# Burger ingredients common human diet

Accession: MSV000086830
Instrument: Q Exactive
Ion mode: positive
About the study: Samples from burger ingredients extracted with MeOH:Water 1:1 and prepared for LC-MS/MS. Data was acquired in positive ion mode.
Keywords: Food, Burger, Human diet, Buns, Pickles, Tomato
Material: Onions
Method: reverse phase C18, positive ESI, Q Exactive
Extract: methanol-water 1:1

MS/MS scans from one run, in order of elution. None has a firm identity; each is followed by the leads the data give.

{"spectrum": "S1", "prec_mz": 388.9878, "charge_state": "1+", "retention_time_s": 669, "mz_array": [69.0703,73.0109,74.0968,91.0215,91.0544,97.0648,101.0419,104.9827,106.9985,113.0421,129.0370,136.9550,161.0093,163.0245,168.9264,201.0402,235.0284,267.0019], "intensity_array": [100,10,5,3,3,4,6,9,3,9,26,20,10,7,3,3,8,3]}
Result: By mass alone: 74.0968 C4H12N+, 69.0703 C5H9+. Ranked ion formulas (unconfirmed): C14H10N2NaO6S2+ (94% of fragment height).

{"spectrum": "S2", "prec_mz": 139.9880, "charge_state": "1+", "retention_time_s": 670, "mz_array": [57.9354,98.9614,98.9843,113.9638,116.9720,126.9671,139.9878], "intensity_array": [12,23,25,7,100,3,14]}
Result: Reads as inorganic or metal-containing ion.

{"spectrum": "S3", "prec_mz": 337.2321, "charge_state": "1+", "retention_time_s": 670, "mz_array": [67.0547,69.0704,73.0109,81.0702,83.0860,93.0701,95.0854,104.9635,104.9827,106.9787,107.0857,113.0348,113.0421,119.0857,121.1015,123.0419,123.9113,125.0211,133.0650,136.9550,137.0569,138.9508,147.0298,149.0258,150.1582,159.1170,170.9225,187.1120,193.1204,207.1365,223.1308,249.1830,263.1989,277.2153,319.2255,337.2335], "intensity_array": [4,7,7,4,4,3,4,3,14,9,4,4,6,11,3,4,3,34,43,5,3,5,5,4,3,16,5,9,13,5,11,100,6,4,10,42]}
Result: By mass alone: 159.1170 C12H15+, 119.0857 C9H11+, 69.0704 C5H9+.

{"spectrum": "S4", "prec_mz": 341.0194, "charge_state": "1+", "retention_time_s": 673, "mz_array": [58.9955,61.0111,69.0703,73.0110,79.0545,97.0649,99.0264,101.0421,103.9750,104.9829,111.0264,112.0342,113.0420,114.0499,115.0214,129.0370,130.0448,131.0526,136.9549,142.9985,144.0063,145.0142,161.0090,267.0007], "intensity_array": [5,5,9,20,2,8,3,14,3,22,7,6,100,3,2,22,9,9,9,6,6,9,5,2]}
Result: By mass alone: 97.0649 C6H9O+, 69.0703 C5H9+.

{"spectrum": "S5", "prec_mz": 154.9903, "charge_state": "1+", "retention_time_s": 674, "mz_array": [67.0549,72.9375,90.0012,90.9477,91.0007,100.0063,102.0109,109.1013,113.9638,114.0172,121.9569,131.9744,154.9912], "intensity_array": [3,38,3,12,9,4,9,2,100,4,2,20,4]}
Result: Reads as inorganic or metal-containing ion.

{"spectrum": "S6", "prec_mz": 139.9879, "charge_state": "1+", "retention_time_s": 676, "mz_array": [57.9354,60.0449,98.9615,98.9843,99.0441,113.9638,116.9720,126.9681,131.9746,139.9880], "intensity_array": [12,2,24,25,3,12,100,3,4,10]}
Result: Reads as inorganic or metal-containing ion.

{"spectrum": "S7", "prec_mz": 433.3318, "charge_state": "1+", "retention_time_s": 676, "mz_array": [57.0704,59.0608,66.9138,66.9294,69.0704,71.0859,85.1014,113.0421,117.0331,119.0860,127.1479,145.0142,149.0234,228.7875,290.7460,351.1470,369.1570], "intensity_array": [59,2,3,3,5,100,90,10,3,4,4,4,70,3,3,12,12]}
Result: Ion C27H45O4+, likely [M+H]+ of C27H44O4; structure open. Class: Benzene and substituted derivatives.
Assigned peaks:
  57.0704 = C4H9+
  69.0704 = C5H9+
  71.0859 = C5H11+
  85.1014 = C6H13+
  127.1479 = C9H19+
  149.0234 = C8H5O3+
Structure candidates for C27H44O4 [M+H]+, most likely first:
  CC(C)CCCCCCCOC(=O)c1ccccc1C(=O)OCCCCCCC(C)C (0.14)
  2-O-decyl 1-O-nonyl benzene-1,2-dicarboxylate, CCCCCCCCCCOC(=O)c1ccccc1C(=O)OCCCCCCCCC (0.09)
  none of these (0.77)

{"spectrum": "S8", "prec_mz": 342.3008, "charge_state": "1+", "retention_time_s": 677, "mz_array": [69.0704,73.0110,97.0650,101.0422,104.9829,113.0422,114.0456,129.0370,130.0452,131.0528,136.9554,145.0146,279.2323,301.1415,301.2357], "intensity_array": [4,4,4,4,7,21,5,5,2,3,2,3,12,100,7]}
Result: Tentative composition C20H40NO3+. This scan alone may not settle the call. Much of the strong signal is not assigned to this ion.

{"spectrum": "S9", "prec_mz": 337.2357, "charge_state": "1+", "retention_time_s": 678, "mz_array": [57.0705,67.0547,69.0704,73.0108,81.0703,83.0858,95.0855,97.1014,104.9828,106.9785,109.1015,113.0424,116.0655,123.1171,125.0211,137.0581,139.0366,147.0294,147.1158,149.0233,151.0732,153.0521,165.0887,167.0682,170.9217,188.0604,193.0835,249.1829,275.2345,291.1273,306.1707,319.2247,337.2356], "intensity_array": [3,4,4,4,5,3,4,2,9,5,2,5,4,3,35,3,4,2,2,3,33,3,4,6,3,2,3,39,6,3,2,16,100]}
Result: Tentative composition C18H34NaO4+.
Assigned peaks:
  57.0705 = C4H9+
  67.0547 = C5H7+
  69.0704 = C5H9+
  81.0703 = C6H9+
  83.0858 = C6H11+
  95.0855 = C7H11+
  97.1014 = C7H13+
  109.1015 = C8H13+
  123.1171 = C9H15+
  125.0211 = C4H6NaO3+
  137.0581 = C6H10NaO2+
  139.0366 = C5H8NaO3+
  151.0732 = C7H12NaO2+
  153.0521 = C6H10NaO3+
  165.0887 = C8H14NaO2+
  167.0682 = C7H12NaO3+
  193.0835 = C9H14NaO3+
  249.1829 = C14H26NaO2+ (C4H8O2 lost)
  275.2345 = C17H32NaO+ (CH2O3 lost)
  319.2247 = C18H32NaO3+ (H2O lost)
  337.2356 = C18H34NaO4+ precursor

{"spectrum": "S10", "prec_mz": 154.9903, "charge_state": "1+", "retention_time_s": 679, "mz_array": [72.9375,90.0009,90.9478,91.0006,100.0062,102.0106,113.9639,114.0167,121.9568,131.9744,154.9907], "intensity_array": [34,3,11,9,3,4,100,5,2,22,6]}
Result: Reads as inorganic or metal-containing ion.

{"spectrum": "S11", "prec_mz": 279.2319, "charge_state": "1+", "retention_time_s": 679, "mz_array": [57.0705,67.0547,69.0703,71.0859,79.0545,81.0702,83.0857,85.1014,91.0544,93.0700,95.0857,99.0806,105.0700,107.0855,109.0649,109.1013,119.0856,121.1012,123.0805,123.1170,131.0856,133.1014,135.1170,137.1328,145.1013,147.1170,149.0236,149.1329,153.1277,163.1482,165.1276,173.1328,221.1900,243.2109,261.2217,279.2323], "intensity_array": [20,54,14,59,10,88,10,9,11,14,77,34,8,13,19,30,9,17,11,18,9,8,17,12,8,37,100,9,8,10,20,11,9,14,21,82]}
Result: Composition C18H31O2+; not identified further. Class: Fatty Acyls.
Assigned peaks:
  57.0705 = C4H9+
  67.0547 = C5H7+
  69.0703 = C5H9+
  71.0859 = C5H11+
  79.0545 = C6H7+
  81.0702 = C6H9+
  83.0857 = C6H11+
  85.1014 = C6H13+
  91.0544 = C7H7+
  93.0700 = C7H9+
  95.0857 = C7H11+
  99.0806 = C6H11O+
  105.0700 = C8H9+
  107.0855 = C8H11+
  109.0649 = C7H9O+
  109.1013 = C8H13+
  119.0856 = C9H11+
  121.1012 = C9H13+
  123.0805 = C8H11O+
  123.1170 = C9H15+
  131.0856 = C10H11+
  133.1014 = C10H13+
  135.1170 = C10H15+
  137.1328 = C10H17+
  145.1013 = C11H13+
  147.1170 = C11H15+
  149.1329 = C11H17+
  153.1277 = C10H17O+
  163.1482 = C12H19+
  165.1276 = C11H17O+
  221.1900 = C15H25O+ (C3H6O lost)
  243.2109 = C18H27+ (2 H2O lost)
  261.2217 = C18H29O+ (H2O lost)
  279.2323 = C18H31O2+ precursor

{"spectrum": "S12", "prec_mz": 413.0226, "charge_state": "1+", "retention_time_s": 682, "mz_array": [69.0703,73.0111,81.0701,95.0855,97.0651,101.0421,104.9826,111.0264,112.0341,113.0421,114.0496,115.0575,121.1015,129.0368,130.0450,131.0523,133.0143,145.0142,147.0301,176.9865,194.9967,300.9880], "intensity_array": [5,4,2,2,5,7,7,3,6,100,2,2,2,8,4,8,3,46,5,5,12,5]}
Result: By mass alone: 69.0703 C5H9+. Ranked ion formulas (unconfirmed): C14H13N4O7S2+ (100% of fragment height).

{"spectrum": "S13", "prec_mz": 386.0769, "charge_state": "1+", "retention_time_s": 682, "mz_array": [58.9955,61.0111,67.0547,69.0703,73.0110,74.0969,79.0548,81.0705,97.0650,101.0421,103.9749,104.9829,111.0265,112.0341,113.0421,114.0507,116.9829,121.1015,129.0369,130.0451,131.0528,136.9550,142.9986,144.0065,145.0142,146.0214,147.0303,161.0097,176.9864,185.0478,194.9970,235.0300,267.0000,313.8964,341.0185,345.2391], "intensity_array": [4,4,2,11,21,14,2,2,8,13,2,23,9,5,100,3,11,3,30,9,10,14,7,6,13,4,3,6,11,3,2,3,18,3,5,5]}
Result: By mass alone: 97.0650 C6H9O+, 74.0969 C4H12N+, 69.0703 C5H9+.

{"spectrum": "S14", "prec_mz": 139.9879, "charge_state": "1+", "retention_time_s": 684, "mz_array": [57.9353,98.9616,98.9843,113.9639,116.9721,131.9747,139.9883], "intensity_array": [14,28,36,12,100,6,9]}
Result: Reads as inorganic or metal-containing ion. This scan alone may not settle the call.

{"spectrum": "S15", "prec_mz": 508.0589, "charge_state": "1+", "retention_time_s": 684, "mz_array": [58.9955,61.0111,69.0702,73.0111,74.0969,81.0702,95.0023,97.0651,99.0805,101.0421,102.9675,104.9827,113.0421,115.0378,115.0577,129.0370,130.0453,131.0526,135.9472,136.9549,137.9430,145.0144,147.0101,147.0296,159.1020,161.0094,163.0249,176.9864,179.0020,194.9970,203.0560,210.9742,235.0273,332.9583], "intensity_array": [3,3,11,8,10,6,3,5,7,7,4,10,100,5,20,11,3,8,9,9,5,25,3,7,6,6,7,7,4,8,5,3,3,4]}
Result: By mass alone: 159.1020 C8H15O3+, 99.0805 C6H11O+, 97.0651 C6H9O+, 81.0702 C6H9+, 74.0969 C4H12N+, 69.0702 C5H9+.
